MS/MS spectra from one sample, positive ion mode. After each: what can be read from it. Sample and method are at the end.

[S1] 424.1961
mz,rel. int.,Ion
255.1385,222,C17H19O2+
283.1334,282,C18H19O3+
297.1493,223,C19H21O3+
301.1438,253,C18H21O4+
315.1600,296,C19H23O4+
325.1439,332,C20H21O4+
325.1806,205,
329.1391,328,C19H21O5+
343.1544,579,C20H23O5+
343.1917,279,
347.1494,264,C19H23O6+
361.1653,610,C20H25O6+
371.1490,482,
371.1875,279,
375.1447,212,C20H23O7+
389.1597,999,
389.1986,374,
407.1689,795,
Assignment: Ion C21H30NO8+, likely [M+NH4]+ of C21H26O8; structure open. (p = 0.95). Retention 382 s.

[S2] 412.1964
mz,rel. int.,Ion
229.1227,152,C15H17O2+
243.1381,194,C16H19O2+
271.1336,223,C17H19O3+
285.1492,270,C18H21O3+
289.1440,170,C17H21O4+
299.1286,222,C18H19O4+
303.1598,248,C18H23O4+
313.1440,386,C19H21O4+
317.1392,323,C18H21O5+
331.1547,606,C19H23O5+
335.1501,178,C18H23O6+
341.1388,215,C20H21O5+
345.1340,163,C19H21O6+
349.1655,456,C19H25O6+
359.1497,561,C20H23O6+
363.1448,173,C19H23O7+
377.1593,999,
395.1713,628,C20H27O8+
Assignment: Ion C20H30NO8+, likely [M+NH4]+ of C20H26O8; structure open. (p = 0.99). Retention 361 s.

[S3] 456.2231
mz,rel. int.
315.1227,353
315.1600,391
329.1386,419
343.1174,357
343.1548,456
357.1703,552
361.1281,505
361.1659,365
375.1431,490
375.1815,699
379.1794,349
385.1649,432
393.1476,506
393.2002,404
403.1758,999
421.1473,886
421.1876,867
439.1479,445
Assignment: Composition C22H34NO9+; not identified further. Retention 364 s.

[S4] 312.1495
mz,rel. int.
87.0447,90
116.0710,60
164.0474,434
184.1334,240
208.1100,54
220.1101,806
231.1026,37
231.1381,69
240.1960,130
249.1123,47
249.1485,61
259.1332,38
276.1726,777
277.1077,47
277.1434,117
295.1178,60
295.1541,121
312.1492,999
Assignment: Losses from the precursor: HCl to 276.1726. Low-mass fragments fit 116.0710 C5H10NO2+, 87.0447 C4H7O2+. Retention 359 s.

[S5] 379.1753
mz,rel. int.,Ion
145.1013,190,
157.1014,222,C12H13+
199.1117,185,C14H15O+
213.1277,214,C15H17O+
227.1434,188,C16H19O+
255.1375,290,
269.1535,239,
273.1484,213,
287.1645,188,C18H23O3+
297.1486,269,
301.1434,225,
315.1595,380,C19H23O4+
333.1705,246,C19H25O5+
343.1540,358,
361.1658,409,C20H25O6+
361.2480,999,
362.1655,260,
379.1766,591,precursor
Assignment: Ion C20H27O7+, likely [M+H]+ of C20H26O7; structure open. (p = 0.97). Retention 380 s.

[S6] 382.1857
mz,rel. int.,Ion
213.1274,127,C15H17O+
241.1225,187,C16H17O2+
255.1383,219,C17H19O2+
257.1539,144,C17H21O2+
259.1335,156,C16H19O3+
273.1488,215,C17H21O3+
283.1329,209,
287.1283,211,C17H19O4+
301.1438,563,C18H21O4+
305.1387,191,C17H21O5+
319.1546,482,C18H23O5+
329.1388,431,C19H21O5+
329.1757,175,
347.1121,141,
347.1493,999,
347.1866,208,
365.1601,811,C19H25O7+
382.1863,157,precursor
Assignment: Ion C19H28NO7+, likely [M+NH4]+ of C19H24O7; structure open. (p = 0.98). Retention 353 s.

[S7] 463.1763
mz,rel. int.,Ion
84.0815,29,
86.0607,55,C4H8NO+
86.0970,543,C5H12N+
93.0703,25,
128.0623,32,
128.1072,999,C7H14NO+
129.0700,74,C10H9+
143.0856,155,C11H11+
147.0805,44,C10H11O+
159.1493,911,C8H19N2O+
161.0960,41,C11H13O+
165.0462,81,
171.0208,29,
179.0616,25,
189.0912,101,C12H13O2+
399.1769,32,
419.1866,758,
445.1800,38,
Assignment: Ion formula probably C21H33Cl2N2O5+. (p = 0.72). Retention 379 s.

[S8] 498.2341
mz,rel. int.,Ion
95.0496,308,C6H7O+
107.0860,295,C8H11+
109.0653,316,C7H9O+
135.0805,304,C9H11O+
357.1712,327,C21H25O5+
367.1530,312,
371.1886,328,
381.1703,302,C23H25O5+
385.1672,416,C22H25O6+
389.1586,300,
399.1814,617,C23H27O6+
403.1816,377,
417.1508,297,
417.1984,505,
427.1737,525,
435.2121,314,C19H33NO10+•
445.1877,708,C24H29O8+
463.2040,999,
Assignment: Composition C24H36NO10+; not identified further. (p = 0.98). Retention 363 s.

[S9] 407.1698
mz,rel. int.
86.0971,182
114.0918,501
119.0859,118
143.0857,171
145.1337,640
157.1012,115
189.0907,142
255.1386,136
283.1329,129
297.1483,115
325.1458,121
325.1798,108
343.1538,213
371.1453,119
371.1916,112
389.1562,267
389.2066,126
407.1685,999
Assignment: Likely metal adduct ion. (p = 0.52). Retention 370 s.

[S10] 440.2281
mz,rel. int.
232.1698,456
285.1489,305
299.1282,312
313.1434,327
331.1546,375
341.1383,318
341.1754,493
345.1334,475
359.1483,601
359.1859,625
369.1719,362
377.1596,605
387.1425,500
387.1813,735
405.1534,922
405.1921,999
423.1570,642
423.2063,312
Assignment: Composition C22H34NO8+; not identified further. Retention 371 s.

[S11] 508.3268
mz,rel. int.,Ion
83.0498,183,C5H7O+
89.0603,337,
93.0705,196,C7H9+
107.0860,232,C8H11+
109.0649,199,C7H9O+
110.0969,970,C7H12N+
133.0861,174,
133.1017,169,C10H13+
136.1124,321,C9H14N+
161.0963,178,C11H13O+
246.1854,235,C16H24NO+
427.1649,183,
427.2156,170,
434.3279,269,C26H44NO4+
455.2193,219,
473.1733,410,
473.2256,170,
490.3166,999,
Assignment: Composition C28H46NO7+; not identified further. A better scan would help confirm this. (p = 0.93). Retention 378 s.
Candidates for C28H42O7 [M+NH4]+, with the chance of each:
Hemibrevetoxin B, C=CC=CCCC1OC2CCC3(C)OC4C(O)CC(CC(=C)C=O)OC4CC3OC2CCC1(C)O (11%)
something else (89%)

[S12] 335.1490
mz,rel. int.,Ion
159.1169,342,C12H15+
171.1172,351,C13H15+
187.1119,342,C13H15O+
201.1275,326,C14H17O+
215.1070,318,C14H15O2+
225.1281,333,C16H17O+
229.1225,484,C15H17O2+
243.1380,461,C16H19O2+
257.1175,328,C16H17O3+
271.1333,576,C17H19O3+
271.1695,410,
275.1287,338,C16H19O4+
289.1441,586,C17H21O4+
299.1282,366,C18H19O4+
299.1650,328,
317.1389,737,C18H21O5+
317.1754,574,
335.1495,999,precursor
Assignment: Ion C18H23O6+, likely [M+H]+ of C18H22O6; structure open. (p = 0.74). Retention 381 s.

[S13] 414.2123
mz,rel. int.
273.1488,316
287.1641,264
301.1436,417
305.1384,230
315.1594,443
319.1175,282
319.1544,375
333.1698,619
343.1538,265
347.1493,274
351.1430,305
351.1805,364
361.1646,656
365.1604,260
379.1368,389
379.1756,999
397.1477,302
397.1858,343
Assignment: Ion C20H32NO8+, likely [M+NH4]+ of C20H28O8; structure open. Retention 386 s.

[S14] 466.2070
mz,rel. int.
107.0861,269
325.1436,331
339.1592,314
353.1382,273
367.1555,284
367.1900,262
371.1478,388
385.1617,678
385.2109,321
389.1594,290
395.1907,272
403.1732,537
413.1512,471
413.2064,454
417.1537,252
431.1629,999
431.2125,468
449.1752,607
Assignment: Composition C23H32NO9+; not identified further. Retention 383 s.

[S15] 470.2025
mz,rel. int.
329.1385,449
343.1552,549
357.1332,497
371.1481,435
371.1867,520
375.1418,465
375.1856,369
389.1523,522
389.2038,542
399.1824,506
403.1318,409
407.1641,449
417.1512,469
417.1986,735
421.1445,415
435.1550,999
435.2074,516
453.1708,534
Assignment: Composition C22H32NO10+; not identified further. A better scan would help confirm this. Retention 386 s.

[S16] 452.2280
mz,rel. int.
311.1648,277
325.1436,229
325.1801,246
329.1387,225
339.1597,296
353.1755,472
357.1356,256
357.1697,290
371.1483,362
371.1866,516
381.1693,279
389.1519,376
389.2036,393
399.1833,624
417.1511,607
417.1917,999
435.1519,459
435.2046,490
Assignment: Ion C23H34NO8+, likely [M+NH4]+ of C23H30O8; structure open. Retention 384 s.

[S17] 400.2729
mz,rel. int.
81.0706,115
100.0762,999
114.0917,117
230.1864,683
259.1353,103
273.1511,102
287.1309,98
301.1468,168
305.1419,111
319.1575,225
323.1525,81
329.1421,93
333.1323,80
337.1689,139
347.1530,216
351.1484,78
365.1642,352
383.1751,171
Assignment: Low-mass fragments fit 114.0917 C6H12NO+, 100.0762 C5H10NO+, 81.0706 C6H9+. Retention 355 s.

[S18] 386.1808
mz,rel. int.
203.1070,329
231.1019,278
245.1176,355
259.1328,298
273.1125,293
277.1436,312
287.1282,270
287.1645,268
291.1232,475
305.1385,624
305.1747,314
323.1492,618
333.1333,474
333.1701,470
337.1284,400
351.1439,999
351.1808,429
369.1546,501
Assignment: Ion C18H28NO8+, likely [M+NH4]+ of C18H24O8; structure open. Retention 371 s.

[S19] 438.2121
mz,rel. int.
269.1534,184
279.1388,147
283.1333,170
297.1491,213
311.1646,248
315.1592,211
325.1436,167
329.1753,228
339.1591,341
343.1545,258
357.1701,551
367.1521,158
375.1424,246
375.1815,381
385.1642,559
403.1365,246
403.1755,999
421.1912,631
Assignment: Ion C22H32NO8+, likely [M+NH4]+ of C22H28O8; structure open. Retention 378 s.

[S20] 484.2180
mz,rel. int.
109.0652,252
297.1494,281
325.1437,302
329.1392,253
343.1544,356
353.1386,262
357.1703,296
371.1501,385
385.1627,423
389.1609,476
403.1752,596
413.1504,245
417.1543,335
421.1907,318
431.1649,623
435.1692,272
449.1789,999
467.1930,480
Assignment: Composition C23H34NO10+; not identified further. Retention 376 s.

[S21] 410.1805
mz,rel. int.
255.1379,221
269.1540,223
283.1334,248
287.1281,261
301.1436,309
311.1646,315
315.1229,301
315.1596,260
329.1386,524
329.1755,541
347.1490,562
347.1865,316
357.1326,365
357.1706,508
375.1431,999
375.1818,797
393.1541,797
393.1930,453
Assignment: Ion C20H28NO8+, likely [M+NH4]+ of C20H24O8; structure open. Retention 382 s.

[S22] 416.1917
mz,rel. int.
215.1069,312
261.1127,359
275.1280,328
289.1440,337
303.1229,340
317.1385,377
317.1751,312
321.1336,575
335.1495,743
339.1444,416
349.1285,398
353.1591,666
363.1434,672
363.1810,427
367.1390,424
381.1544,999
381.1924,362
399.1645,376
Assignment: Ion C19H30NO9+, likely [M+NH4]+ of C19H26O9; structure open. Retention 360 s.

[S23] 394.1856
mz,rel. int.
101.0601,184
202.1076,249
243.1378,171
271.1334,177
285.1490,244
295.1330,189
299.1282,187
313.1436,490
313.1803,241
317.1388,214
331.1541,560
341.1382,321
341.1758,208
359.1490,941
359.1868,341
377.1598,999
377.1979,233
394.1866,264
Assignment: Composition C20H28NO7+; not identified further. Retention 385 s.

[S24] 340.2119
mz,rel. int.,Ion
91.0548,229,C7H7+
119.0859,200,C9H11+
131.0856,217,C10H11+
157.1013,178,C12H13+
159.1169,196,C12H15+
173.1325,219,C13H17+
217.1227,282,
231.1384,271,C15H19O2+
245.1175,239,C15H17O3+
259.1335,481,C16H19O3+
277.1437,586,C16H21O4+
287.1284,327,
304.1913,345,C18H26NO3+
305.1389,967,
305.1749,245,
322.2024,639,C18H28NO4+
323.1495,999,
323.1855,180,
Assignment: Ion formula probably C18H30NO5+. (p = 0.89). Retention 375 s.

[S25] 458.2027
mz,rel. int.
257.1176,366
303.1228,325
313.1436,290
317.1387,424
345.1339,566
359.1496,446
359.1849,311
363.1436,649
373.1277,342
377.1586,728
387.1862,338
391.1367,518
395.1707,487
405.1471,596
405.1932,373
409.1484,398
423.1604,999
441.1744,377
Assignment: Composition C21H32NO10+; not identified further. Another ion of the same compound would help confirm this. Retention 373 s.

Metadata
Instrument: Q Exactive
Preparation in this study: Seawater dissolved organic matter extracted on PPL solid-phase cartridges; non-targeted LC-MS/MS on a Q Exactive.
Run type: pooled QC
Study: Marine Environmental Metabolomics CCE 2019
